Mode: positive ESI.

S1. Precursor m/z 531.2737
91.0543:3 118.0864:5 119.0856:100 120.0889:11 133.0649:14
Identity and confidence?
Low-mass fragments fit 119.0856 C9H11+, 118.0864 C5H12NO2+. Elutes at 313 s.

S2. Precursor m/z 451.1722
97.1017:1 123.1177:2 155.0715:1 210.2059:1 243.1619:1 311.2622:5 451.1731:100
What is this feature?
Best ion formula, uncertain: C24H28NaO7+. Another ion of the same compound would help confirm this. Elutes at 289 s.

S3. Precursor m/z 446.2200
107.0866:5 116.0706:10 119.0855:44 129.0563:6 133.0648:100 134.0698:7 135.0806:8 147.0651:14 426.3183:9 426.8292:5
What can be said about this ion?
Low-mass fragments fit 119.0855 C9H11+, 116.0706 C5H10NO2+. Elutes at 292 s.

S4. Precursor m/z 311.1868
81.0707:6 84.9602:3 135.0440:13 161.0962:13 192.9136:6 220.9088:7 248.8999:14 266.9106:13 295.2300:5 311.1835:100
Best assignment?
Best ion formula, uncertain: C17H27O5+. The call may need more than this one scan. Elutes at 280 s.

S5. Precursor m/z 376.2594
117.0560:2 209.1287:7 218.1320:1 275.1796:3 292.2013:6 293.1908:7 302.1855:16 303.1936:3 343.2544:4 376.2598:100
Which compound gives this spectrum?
Likely CC(C)(C)C(=O)Nc1cc(NC(=O)C(C)(C)C)cc(NC(=O)C(C)(C)C)c1 (C21H33N3O3, [M+H]+). Elutes at 307 s.
Chance of each structure for C21H33N3O3 [M+H]+: 0.73 CC(C)(C)C(=O)Nc1cc(NC(=O)C(C)(C)C)cc(NC(=O)C(C)(C)C)c1; 0.27 not listed
Peaks: 209.1287 = C11H17N2O2+; 292.2013 = C16H26N3O2+ from *Nc1cc(NC(=O)C(C)(C)C)cc(NC(=O)C(C)(C)C)c1; 302.1855 = C17H24N3O2+ (C4H10O lost); 303.1936 = C17H25N3O2+•; 376.2598 = precursor

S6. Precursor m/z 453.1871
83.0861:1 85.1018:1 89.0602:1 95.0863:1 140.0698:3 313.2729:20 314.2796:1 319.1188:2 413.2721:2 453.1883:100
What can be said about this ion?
Ion formula C24H30NaO7+; adduct and structure open. Another ion of the same compound would help confirm this. Elutes at 302 s.

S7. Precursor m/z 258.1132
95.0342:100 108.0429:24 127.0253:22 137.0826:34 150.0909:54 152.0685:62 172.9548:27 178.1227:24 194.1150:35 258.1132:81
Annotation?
No confident match or formula. Elutes at 287 s.

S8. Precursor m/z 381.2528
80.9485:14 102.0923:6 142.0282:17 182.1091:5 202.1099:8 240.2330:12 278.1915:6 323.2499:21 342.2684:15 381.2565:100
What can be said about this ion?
Neutral losses: C2H8NO4P to 240.2330. Low-mass fragments fit 102.0923 C5H12NO+. Elutes at 284 s.

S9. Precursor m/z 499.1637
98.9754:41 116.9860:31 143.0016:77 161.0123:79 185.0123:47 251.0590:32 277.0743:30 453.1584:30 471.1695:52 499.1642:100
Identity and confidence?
Neutral losses: CO to 471.1695, CH2O2 to 453.1584. Elutes at 310 s.

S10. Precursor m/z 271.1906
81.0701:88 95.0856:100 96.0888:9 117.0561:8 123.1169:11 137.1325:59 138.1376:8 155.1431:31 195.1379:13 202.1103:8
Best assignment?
C15H27O4+; most likely C15H26O4 as [M+H]+. No structure assigned. Elutes at 284 s.
Peaks: 81.0701 = C6H9+; 95.0856 = C7H11+; 123.1169 = C9H15+; 137.1325 = C10H17+; 155.1431 = C10H19O+; 195.1379 = C12H19O2+ (C3H8O2 lost)

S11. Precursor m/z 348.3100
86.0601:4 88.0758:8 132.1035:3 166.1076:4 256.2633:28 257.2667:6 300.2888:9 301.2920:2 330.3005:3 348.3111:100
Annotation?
C19H42NO4+; most likely C19H41NO4 as [M+H]+. No structure assigned. Class: Organonitrogen compounds. Elutes at 316 s.
Chance of each structure for C19H41NO4 [M+H]+: 0.20 CCCCCCCCCCCCC[N+]([O-])(CCO)CCOCCO (in silico); 0.80 not listed
Peaks: 86.0601 = C4H8NO+; 88.0758 = C4H10NO+; 166.1076 = C6H16NO4+; 256.2633 = C16H34NO+ (C3H8O3 lost); 300.2888 = C18H38NO2+ (CH4O2 lost); 330.3005 = C19H40NO3+ (H2O lost); 348.3111 = precursor

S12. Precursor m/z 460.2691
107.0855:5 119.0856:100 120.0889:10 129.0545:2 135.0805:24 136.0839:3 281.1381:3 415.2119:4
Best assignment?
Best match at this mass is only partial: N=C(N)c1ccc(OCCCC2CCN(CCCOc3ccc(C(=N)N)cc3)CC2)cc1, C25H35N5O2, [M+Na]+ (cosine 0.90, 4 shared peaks). Low-mass fragments fit 119.0856 C9H11+. Elutes at 306 s.

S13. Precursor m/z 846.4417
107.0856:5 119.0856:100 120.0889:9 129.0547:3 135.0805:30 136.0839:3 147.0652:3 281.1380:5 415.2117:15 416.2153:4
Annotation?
Best ion formula, uncertain: C48H64NO12+. Another ion of the same compound would help confirm this. Elutes at 307 s.
Peaks: 107.0856 = C8H11+; 119.0856 = C9H11+; 135.0805 = C9H11O+; 281.1380 = C15H21O5+; 415.2117 = C24H31O6+

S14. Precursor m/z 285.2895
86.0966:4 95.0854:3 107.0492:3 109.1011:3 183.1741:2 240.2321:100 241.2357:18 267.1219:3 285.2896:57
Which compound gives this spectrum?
Likely N-[3-(Dimethylamino)propyl]dodecanamide, CCCCCCCCCCCC(=O)NCCCN(C)C or a close isomer (C17H36N2O, [M+H]+). Class: Fatty Acyls. Elutes at 298 s.
Chance of each structure for C17H36N2O [M+H]+: 0.90 N-[3-(Dimethylamino)propyl]dodecanamide, CCCCCCCCCCCC(=O)NCCCN(C)C; 0.10 not listed
Peaks: 86.0966 = C5H12N+; 240.2321 = C15H30NO+ (C2H7N lost); 285.2896 = precursor

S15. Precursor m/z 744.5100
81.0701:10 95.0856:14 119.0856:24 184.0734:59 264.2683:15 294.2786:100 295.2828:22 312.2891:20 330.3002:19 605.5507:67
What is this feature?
Low-mass fragments fit 119.0856 C9H11+, 95.0856 C7H11+, 81.0701 C6H9+. Elutes at 315 s.

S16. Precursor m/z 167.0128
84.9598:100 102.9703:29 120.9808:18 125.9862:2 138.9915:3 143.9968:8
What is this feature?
Reads as inorganic or metal-containing ion. Elutes at 298 s.

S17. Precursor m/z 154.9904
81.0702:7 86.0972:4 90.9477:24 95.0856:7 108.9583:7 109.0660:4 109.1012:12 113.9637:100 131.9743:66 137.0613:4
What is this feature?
Likely iron adduct ion: FeC4H7N2O+. Elutes at 291 s.

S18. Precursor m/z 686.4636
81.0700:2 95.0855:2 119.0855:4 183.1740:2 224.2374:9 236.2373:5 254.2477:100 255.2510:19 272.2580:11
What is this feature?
Formula candidates: C40H64NO8+ 0.22. Elutes at 310 s.

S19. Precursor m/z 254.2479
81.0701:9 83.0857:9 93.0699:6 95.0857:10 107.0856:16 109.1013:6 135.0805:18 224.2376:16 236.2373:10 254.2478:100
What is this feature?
Ion formula C16H32NO+; adduct and structure open. Elutes at 309 s.
Peaks: 81.0701 = C6H9+; 83.0857 = C6H11+; 93.0699 = C7H9+; 95.0857 = C7H11+; 107.0856 = C8H11+; 109.1013 = C8H13+; 224.2376 = C15H30N+ (CH2O lost); 236.2373 = C16H30N+ (H2O lost); 254.2478 = precursor

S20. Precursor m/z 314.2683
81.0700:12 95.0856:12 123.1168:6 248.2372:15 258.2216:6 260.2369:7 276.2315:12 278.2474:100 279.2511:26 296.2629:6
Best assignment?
C18H36NO3+; most likely C18H35NO3 as [M+H]+. No structure assigned. Elutes at 282 s.
Peaks: 81.0700 = C6H9+; 95.0856 = C7H11+; 123.1168 = C9H15+; 248.2372 = C17H30N+ (CH6O3 lost); 260.2369 = C18H30N+ (3 H2O lost); 278.2474 = C18H32NO+ (2 H2O lost)

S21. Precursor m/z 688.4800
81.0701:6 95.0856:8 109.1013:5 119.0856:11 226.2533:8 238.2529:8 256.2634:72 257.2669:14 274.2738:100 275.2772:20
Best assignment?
Formula candidates: C40H66NO8+ 0.24. Low-mass fragments fit 119.0856 C9H11+, 95.0856 C7H11+, 81.0701 C6H9+. Elutes at 318 s.

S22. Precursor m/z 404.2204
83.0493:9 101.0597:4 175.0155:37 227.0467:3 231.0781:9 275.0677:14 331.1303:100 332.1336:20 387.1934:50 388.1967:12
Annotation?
Reads as metal adduct ion. Elutes at 310 s.

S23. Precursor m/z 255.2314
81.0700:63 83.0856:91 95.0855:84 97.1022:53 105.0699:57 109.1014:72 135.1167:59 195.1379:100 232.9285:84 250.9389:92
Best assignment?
Ion formula C16H31O2+; adduct and structure open. Elutes at 293 s.

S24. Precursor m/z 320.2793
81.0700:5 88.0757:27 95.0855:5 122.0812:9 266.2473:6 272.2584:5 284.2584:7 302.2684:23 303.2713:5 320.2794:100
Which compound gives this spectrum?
C17H38NO4+; most likely C17H37NO4 as [M+H]+. No structure assigned. This scan alone may not settle the call. Elutes at 283 s.
Peaks: 81.0700 = C6H9+; 88.0757 = C4H10NO+; 95.0855 = C7H11+; 122.0812 = C4H12NO3+; 266.2473 = C17H32NO+ (3 H2O lost); 272.2584 = C16H34NO2+ (CH4O2 lost); 284.2584 = C17H34NO2+ (2 H2O lost); 302.2684 = C17H36NO3+ (H2O lost); 320.2794 = precursor

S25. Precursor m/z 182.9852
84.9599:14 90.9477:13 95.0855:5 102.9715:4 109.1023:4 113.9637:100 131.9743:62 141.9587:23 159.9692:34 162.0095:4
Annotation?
Reads as inorganic or metal-containing ion. Elutes at 297 s.

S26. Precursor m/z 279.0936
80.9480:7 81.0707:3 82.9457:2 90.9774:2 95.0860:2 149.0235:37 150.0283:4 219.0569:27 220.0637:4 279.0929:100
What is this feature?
Best ion formula, uncertain: C18H16OP+. The call may need more than this one scan. Elutes at 277 s.

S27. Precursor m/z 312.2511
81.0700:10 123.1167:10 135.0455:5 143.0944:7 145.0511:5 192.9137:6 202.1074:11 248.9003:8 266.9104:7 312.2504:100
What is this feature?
Best ion formula, uncertain: C16H35NNaO3+. Another ion of the same compound would help confirm this. Elutes at 295 s.

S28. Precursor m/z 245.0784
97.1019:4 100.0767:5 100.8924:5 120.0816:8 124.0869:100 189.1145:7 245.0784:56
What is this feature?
Best ion formula, uncertain: C12H14NaO4+. This scan alone may not settle the call. Elutes at 292 s.

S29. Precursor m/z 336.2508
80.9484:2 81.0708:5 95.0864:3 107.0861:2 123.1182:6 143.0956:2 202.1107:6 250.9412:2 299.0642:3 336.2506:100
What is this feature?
Ion formula C18H35NNaO3+; adduct and structure open. Another ion of the same compound would help confirm this. Elutes at 284 s.

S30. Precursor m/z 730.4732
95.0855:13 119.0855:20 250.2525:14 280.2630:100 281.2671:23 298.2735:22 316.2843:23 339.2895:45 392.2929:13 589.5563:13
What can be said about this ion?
Formula candidates: C38H68NO12+ 0.26. Low-mass fragments fit 119.0855 C9H11+, 95.0855 C7H11+. Elutes at 303 s.

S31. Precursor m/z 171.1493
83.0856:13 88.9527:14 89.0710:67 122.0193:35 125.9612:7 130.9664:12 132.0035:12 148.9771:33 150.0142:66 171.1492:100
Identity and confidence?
Best ion formula, uncertain: C9H19N2O+. The call may need more than this one scan. Elutes at 281 s.

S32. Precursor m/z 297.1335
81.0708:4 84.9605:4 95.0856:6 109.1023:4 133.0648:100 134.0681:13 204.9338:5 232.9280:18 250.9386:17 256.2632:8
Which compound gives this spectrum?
C15H21O6+; most likely C15H20O6 as [M+H]+. No structure assigned. Elutes at 294 s.
Peaks: 81.0708 = C6H9+; 95.0856 = C7H11+; 133.0648 = C9H9O+

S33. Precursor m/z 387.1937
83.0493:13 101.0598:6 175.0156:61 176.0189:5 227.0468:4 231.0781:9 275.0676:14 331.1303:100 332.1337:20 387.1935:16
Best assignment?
Best ion formula, uncertain: C19H32O6P+. Elutes at 313 s.
Chance of each structure for C19H31O6P [M+H]+: 0.18 CC(C)(C)c1ccc(OP2(=O)OCC(CO)(CO)CO2)c(C(C)(C)C)c1 (in silico); 0.82 not listed
Peaks: 83.0493 = C5H7O+; 101.0598 = C5H9O2+; 175.0156 = C6H8O4P+; 231.0781 = C10H16O4P+; 275.0676 = C11H16O6P+; 331.1303 = C15H24O6P+ (C4H8 lost); 387.1935 = precursor

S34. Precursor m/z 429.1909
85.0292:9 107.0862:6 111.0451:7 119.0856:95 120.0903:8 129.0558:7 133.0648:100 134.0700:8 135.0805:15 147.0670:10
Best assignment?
Best ion formula, uncertain: C24H29O7+. Elutes at 290 s.
Peaks: 85.0292 = C4H5O2+; 107.0862 = C8H11+; 119.0856 = C9H11+; 133.0648 = C9H9O+; 135.0805 = C9H11O+

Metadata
Organisms in the study include: Homo sapiens, Propionibacterium acnes
Instrument: Q Exactive
Preparation in this study: Hair follicle extracts analysed by LC-MS/MS on a Q Exactive (untargeted); targeted detection on a triple quadrupole.
Dataset: hair follicles propimycin detection
